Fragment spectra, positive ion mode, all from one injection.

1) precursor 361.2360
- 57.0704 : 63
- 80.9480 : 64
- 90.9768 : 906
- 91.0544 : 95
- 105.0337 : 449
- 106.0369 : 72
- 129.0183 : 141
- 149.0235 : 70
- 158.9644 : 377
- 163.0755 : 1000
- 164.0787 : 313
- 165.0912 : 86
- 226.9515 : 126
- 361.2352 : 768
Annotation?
Ion formula probably C20H34NaO4+. Another ion of the same compound would help confirm this. tR 364 s.

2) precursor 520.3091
- 81.0700 : 299 C6H9+
- 86.0966 : 864 C5H12N+
- 95.0857 : 382 C7H11+
- 107.0495 : 299 C7H7O+
- 109.1014 : 367 C8H13+
- 116.0709 : 315 C5H10NO2+
- 121.1013 : 315 C9H13+
- 126.0220 : 1000 C2H8NO3S+
- 148.0041 : 919
- 159.1171 : 369 C12H15+
- 161.1327 : 258 C12H17+
- 206.1177 : 866 C12H16NO2+
- 269.1902 : 259 C19H25O+
- 354.2178 : 526
Annotation?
Ion formula probably C27H47NNaO5S+. Another ion of the same compound would help confirm this. (p = 0.67). tR 218 s.

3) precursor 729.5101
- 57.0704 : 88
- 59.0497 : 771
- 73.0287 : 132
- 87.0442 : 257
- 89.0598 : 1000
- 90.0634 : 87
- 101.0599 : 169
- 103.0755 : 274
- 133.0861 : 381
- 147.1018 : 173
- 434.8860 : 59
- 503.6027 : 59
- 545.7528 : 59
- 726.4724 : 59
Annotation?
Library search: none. No confident formula. By mass alone: 147.1018 C7H15O3+, 133.0861 C6H13O3+, 103.0755 C5H11O2+, 101.0599 C5H9O2+, 89.0598 C4H9O2+, 87.0442 C4H7O2+, 73.0287 C3H5O2+, 59.0497 C3H7O+, 57.0704 C4H9+. tR 434 s.

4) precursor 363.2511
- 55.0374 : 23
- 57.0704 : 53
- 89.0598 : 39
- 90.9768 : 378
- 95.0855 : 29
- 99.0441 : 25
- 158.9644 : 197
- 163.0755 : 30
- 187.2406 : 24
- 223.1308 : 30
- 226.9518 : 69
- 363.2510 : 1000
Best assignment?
Ion formula C20H36NaO4+; adduct and structure open. tR 345 s.

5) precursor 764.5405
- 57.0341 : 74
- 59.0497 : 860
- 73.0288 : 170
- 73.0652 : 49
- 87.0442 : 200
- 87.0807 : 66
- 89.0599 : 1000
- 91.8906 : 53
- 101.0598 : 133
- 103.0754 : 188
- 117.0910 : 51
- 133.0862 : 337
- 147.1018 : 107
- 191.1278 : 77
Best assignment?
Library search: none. No confident formula. By mass alone: 147.1018 C7H15O3+, 133.0862 C6H13O3+, 117.0910 C6H13O2+, 103.0754 C5H11O2+, 101.0598 C5H9O2+, 89.0599 C4H9O2+, 87.0807 C5H11O+, 87.0442 C4H7O2+, 73.0288 C3H5O2+, 59.0497 C3H7O+, 57.0341 C3H5O+. tR 431 s.

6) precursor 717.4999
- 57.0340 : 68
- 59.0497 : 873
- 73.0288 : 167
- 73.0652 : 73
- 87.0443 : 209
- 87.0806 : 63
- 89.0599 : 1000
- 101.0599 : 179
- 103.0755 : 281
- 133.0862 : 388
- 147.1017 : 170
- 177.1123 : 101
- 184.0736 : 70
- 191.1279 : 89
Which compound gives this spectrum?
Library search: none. Candidate ion formulas, none certain: C35H73O14+, score 0.33. By mass alone: 147.1017 C7H15O3+, 133.0862 C6H13O3+, 103.0755 C5H11O2+, 101.0599 C5H9O2+, 89.0599 C4H9O2+, 87.0806 C5H11O+, 87.0443 C4H7O2+, 73.0652 C4H9O+, 73.0288 C3H5O2+, 59.0497 C3H7O+, 57.0340 C3H5O+. tR 403 s.

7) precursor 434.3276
- 67.0547 : 554 C5H7+
- 81.0701 : 749 C6H9+
- 93.0700 : 605 C7H9+
- 95.0856 : 753 C7H11+
- 99.0806 : 423 C6H11O+
- 107.0857 : 597 C8H11+
- 109.1013 : 637 C8H13+
- 121.1014 : 448 C9H13+
- 122.0272 : 1000
- 124.0396 : 573 C6H6NO2+
- 125.0962 : 416 C8H13O+
- 277.2160 : 535 C18H29O2+ (loss of C8H15NO2)
- 380.2954 : 458 C26H38NO+ (loss of 3 H2O)
- 398.2354 : 423
Which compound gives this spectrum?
Ion formula probably C26H44NO4+. (p = 0.84). tR 206 s.

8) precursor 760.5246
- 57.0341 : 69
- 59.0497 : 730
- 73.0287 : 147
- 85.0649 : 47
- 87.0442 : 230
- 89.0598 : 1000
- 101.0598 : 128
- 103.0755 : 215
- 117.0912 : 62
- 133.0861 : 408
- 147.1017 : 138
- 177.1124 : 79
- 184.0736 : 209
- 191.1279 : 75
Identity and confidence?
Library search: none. No confident formula. By mass alone: 147.1017 C7H15O3+, 133.0861 C6H13O3+, 117.0912 C6H13O2+, 103.0755 C5H11O2+, 101.0598 C5H9O2+, 89.0598 C4H9O2+, 87.0442 C4H7O2+, 73.0287 C3H5O2+, 59.0497 C3H7O+, 57.0341 C3H5O+. tR 400 s.

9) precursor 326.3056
- 60.0449 : 1000 C2H6NO+
- 67.0546 : 229 C5H7+
- 71.0859 : 182 C5H11+
- 81.0702 : 356 C6H9+
- 93.0701 : 166 C7H9+
- 95.0857 : 305 C7H11+
- 107.0857 : 175 C8H11+
- 109.1015 : 262 C8H13+
- 135.1171 : 171 C10H15+ (loss of C10H25NO2)
- 141.1276 : 292 C9H17O+ (loss of C11H23NO)
- 277.2164 : 305
- 295.2272 : 554
- 308.2951 : 668 C20H38NO+ (loss of H2O)
- 326.3053 : 264 precursor
Best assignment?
C20H40NO2+; most likely C20H39NO2 as [M+H]+. No structure assigned. (p = 0.79). tR 284 s.

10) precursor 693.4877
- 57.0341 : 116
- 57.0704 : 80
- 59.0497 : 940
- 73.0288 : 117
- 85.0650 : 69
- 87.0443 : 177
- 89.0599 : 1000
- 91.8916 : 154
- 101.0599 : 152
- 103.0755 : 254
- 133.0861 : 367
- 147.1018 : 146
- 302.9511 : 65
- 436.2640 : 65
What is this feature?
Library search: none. No confident formula. By mass alone: 147.1018 C7H15O3+, 133.0861 C6H13O3+, 103.0755 C5H11O2+, 101.0599 C5H9O2+, 89.0599 C4H9O2+, 87.0443 C4H7O2+, 85.0650 C5H9O+, 73.0288 C3H5O2+, 59.0497 C3H7O+, 57.0704 C4H9+. tR 436 s.

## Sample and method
Species: Mus musculus
MS platform: Q Exactive
Sample: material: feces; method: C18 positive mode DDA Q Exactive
Dataset: Maternal Infant Mouse Antibiotics
Tags: antibiotics, milk
